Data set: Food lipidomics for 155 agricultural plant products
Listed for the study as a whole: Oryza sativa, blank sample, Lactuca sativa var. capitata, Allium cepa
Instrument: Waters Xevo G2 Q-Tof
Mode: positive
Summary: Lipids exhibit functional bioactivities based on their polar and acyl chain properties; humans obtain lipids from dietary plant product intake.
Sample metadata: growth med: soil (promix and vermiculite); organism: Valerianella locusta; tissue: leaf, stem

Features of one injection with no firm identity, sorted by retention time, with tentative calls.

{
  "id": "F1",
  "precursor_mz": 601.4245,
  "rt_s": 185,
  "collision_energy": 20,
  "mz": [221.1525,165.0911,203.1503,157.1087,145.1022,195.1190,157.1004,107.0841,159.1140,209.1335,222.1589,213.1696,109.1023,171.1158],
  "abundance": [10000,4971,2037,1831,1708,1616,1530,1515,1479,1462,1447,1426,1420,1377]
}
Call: Ion formula probably C40H57O4+.
Candidates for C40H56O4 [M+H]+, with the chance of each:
- 9'-cis-neoxanthin, CC(C=C=C1C(C)(C)CC(O)CC1(C)O)=CC=CC(C)=CC=CC=C(C)C=CC=C(C)C=CC12OC1(C)CC(O)CC2(C)C, p=0.21
- Siphonaxanthin, CC(C=CC=C(C)C=CC1C(C)=CC(O)CC1(C)C)=CC=CC=C(C)C=CC=C(CO)C(=O)CC1=C(C)CC(O)CC1(C)C, p=0.09
- CC(C=CC=C(C)C=CC1C(C)=CC(O)CC1(C)C)=CC=CC=C(C)C=CC=C(C)C(=O)CC1=C(C)CC(O)CC1(C)CO, p=0.03
- not listed, p=0.67
Annotated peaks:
- 109.1023 C8H13+
- 145.1022 C11H13+
- 157.1004 C12H13+
- 165.0911 C10H13O2+
- 171.1158 C13H15+
- 209.1335 C16H17+
- 221.1525 C14H21O2+

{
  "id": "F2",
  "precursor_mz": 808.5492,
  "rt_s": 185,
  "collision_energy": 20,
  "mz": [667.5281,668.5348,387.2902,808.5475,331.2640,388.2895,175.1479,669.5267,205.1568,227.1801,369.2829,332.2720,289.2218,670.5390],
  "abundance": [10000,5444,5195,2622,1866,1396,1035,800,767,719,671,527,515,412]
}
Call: Ion formula probably C45H79NO9P+.

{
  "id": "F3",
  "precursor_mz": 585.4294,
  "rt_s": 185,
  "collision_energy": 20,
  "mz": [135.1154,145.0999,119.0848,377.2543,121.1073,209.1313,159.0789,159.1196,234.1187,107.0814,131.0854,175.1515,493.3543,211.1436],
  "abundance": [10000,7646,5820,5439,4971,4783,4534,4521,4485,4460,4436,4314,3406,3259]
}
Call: Composition C40H57O3+; not identified further. Some main peaks are unassigned, so the spectrum may be mixed.
